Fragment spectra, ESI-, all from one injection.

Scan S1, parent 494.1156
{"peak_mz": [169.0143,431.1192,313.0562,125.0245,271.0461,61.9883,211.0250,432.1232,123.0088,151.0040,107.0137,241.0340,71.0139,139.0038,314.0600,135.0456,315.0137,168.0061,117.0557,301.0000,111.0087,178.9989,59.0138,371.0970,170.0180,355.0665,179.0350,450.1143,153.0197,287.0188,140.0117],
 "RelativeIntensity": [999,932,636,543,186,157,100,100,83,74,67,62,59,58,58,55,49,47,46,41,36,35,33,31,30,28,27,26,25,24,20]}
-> Low-mass fragments fit 169.0143 C7H5O5-, 125.0245 C6H5O3-, 71.0139 C3H3O2-. CE 27.5.

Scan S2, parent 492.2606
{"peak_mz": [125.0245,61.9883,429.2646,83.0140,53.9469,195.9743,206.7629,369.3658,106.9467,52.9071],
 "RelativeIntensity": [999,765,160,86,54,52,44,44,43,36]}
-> Tentative formulas, best first: C26H38NO8- 0.87. If C26H38NO8-: peaks explained: 125.0245 C6H5O3-, 83.0140 C4H3O2-. CE 27.5.

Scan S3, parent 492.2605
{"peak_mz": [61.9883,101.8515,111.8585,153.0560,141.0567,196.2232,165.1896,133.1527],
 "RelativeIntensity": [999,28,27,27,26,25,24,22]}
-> Tentative formulas, best first: C26H38NO8- 0.72. CE 27.5.

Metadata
Source given for the study: Syzygium hancei
Acquired on: Q Exactive
Study: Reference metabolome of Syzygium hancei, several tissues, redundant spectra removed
